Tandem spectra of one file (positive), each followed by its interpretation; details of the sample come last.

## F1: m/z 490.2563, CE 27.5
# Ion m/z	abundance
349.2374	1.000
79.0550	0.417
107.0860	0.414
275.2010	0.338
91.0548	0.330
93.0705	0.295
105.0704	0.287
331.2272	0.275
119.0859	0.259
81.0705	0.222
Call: Losses from the precursor: C2H8NO4P to 349.2374. Formula candidates: C23H41NO8P+ (75% of fragment height). If right, neutral C23H40NO8P, [M+H]+. Under C23H41NO8P+: fragments: 349.2374 C21H33O4+, 331.2272 C21H31O3+, 275.2010 C18H27O2+, 119.0859 C9H11+, 107.0860 C8H11+, 105.0704 C8H9+, 93.0705 C7H9+, 91.0548 C7H7+, 81.0705 C6H9+, 79.0550 C6H7+. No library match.

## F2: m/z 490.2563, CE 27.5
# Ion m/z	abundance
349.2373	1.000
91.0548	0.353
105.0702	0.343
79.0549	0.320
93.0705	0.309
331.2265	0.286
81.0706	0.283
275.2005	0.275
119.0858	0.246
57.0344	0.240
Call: Losses from the precursor: C2H8NO4P to 349.2373. Small ions: 119.0858 C9H11+, 105.0702 C8H9+, 93.0705 C7H9+, 91.0548 C7H7+, 81.0706 C6H9+, 79.0549 C6H7+. No confident formula. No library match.

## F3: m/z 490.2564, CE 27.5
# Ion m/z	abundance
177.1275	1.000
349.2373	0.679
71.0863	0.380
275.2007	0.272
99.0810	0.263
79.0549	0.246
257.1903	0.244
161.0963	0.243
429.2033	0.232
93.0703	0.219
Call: Losses from the precursor: C2H8NO4P to 349.2373. Small ions: 99.0810 C6H11O+, 93.0703 C7H9+, 79.0549 C6H7+. No confident formula. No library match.

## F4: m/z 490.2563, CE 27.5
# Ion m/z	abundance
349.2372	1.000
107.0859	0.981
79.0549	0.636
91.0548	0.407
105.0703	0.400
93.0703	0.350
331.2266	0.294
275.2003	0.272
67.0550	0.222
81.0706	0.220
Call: Losses from the precursor: C2H8NO4P to 349.2372. Small ions: 107.0859 C8H11+, 105.0703 C8H9+, 93.0703 C7H9+, 91.0548 C7H7+, 81.0706 C6H9+, 79.0549 C6H7+. No confident formula. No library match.

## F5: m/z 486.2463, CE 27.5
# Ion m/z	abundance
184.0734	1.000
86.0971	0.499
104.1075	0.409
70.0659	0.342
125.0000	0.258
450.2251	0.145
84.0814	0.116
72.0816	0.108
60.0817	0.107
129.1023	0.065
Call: Small ions: 129.1023 C6H13N2O+, 104.1075 C5H14NO+, 86.0971 C5H12N+, 84.0814 C5H10N+. Formula candidates: C25H37NNaO7+ (68% of fragment height). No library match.

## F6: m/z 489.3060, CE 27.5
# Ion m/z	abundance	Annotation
67.0551	1.000	C5H7+
57.0708	0.803	C4H9+
95.0862	0.686	C7H11+
313.2738	0.675	C19H37O3+
85.0291	0.596	C4H5O2+
109.1015	0.596	C8H13+
81.0706	0.536	C6H9+
71.0864	0.480	C5H11+
239.2373	0.400	C16H31O+
141.0184	0.357	C6H5O4+
Call: Tentative composition C25H45O9+.

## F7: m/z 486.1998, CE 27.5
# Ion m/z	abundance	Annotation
70.0407	1.000
324.1471	0.743	C19H20N2O3+•
125.0154	0.143	C7H6Cl+
306.1363	0.125	C19H18N2O2+•
85.0290	0.124	C4H5O2+
151.0309	0.107	C9H8Cl+
486.2003	0.052	precursor
69.0342	0.045	C4H5O+
179.0621	0.045	C11H12Cl+
165.0467	0.043	C10H10Cl+
Call: [M+H]+ of C22H32ClN3O7; a weak lead is CC(C)(COC1OC(CO)C(O)C(O)C1O)C(O)(CCc1ccc(Cl)cc1)Cn1cncn1 or something close to it. Likely class: Fatty Acyls.
Ranked candidates for C22H32ClN3O7 [M+H]+: CC(C)(COC1OC(CO)C(O)C(O)C1O)C(O)(CCc1ccc(Cl)cc1)Cn1cncn1, p=64%; CC(C)(CO)C(CCc1ccc(Cl)cc1)(Cn1cncn1)OC1OC(CO)C(O)C(O)C1O (in silico), p=4%; not listed, p=32%

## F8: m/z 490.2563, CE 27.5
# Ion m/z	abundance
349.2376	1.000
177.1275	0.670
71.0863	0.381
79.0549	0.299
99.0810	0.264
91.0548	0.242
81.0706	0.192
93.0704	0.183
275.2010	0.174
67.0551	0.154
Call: Losses from the precursor: C2H8NO4P to 349.2376. Small ions: 99.0810 C6H11O+, 93.0704 C7H9+, 91.0548 C7H7+, 81.0706 C6H9+, 79.0549 C6H7+. No confident formula. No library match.

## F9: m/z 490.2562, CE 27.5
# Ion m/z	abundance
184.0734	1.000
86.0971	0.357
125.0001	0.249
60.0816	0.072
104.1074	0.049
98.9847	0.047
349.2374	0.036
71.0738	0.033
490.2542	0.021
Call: Small ions: 86.0971 C5H12N+. Formula candidates: C28H37NNaO5+ (75% of fragment height). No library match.

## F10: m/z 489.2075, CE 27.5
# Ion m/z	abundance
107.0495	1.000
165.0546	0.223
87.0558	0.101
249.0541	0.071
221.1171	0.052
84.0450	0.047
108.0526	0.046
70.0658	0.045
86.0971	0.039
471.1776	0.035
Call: Small ions: 107.0495 C7H7O+, 87.0558 C3H7N2O+. No confident formula. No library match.

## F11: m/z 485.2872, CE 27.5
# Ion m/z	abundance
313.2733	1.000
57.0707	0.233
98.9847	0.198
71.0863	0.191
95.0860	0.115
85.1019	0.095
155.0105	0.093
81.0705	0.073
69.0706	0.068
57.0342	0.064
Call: Composition C22H46O9P+; not identified further.

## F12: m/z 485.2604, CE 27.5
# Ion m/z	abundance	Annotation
70.0659	1.000	C4H8N+
467.2499	0.698	C22H35N4O7+ (H2O lost)
485.2602	0.546	precursor
98.0353	0.280	C3H4N3O+
158.0560	0.238	C5H8N3O3+
116.0709	0.225	C5H10NO2+
210.0873	0.225	C9H12N3O3+
266.2113	0.165	C16H28NO2+
273.1193	0.160	C10H17N4O5+
423.2602	0.157	C21H35N4O5+ (CH2O3 lost)
Call: C22H37N4O8+; most likely C22H36N4O8 as [M+H]+. No structure assigned. Likely class: Carboxylic acids and derivatives.

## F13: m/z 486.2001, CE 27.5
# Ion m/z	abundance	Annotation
70.0407	1.000
324.1470	0.727	C19H20N2O3+•
141.0100	0.125	C7H6ClO+
85.0290	0.123	C4H5O2+
69.0342	0.059	C4H5O+
486.2000	0.049	precursor
97.0288	0.041	C5H5O2+
306.1368	0.037
167.0258	0.027
127.0391	0.026
Call: [M+H]+ of C22H32ClN3O7; a weak lead is CC(C)(COC1OC(CO)C(O)C(O)C1O)C(O)(CCc1ccc(Cl)cc1)Cn1cncn1 or something close to it. Likely class: Fatty Acyls.
Ranked candidates for C22H32ClN3O7 [M+H]+: CC(C)(COC1OC(CO)C(O)C(O)C1O)C(O)(CCc1ccc(Cl)cc1)Cn1cncn1, p=63%; CC(C)(CO)C(CCc1ccc(Cl)cc1)(Cn1cncn1)OC1OC(CO)C(O)C(O)C1O (in silico), p=4%; not listed, p=33%

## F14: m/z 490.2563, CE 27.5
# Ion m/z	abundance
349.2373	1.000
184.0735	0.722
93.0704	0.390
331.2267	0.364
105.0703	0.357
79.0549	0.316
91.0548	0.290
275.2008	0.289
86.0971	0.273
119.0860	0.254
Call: Losses from the precursor: C2H8NO4P to 349.2373. Formula candidates: C23H41NO8P+ (87% of fragment height). If right, neutral C23H40NO8P, [M+H]+. Under C23H41NO8P+: peaks explained: 349.2373 C21H33O4+, 331.2267 C21H31O3+, 275.2008 C18H27O2+, 184.0735 C5H15NO4P+, 119.0860 C9H11+, 105.0703 C8H9+, 93.0704 C7H9+, 91.0548 C7H7+, 86.0971 C5H12N+, 79.0549 C6H7+. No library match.

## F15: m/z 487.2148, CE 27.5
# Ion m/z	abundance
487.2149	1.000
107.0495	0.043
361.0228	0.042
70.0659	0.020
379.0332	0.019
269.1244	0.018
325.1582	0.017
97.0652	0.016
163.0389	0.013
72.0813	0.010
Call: Small ions: 107.0495 C7H7O+, 97.0652 C6H9O+, 72.0813 C4H10N+. No confident formula. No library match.

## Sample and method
Study organism: Cucurbita moschata
Acquired on: Q Exactive
Study: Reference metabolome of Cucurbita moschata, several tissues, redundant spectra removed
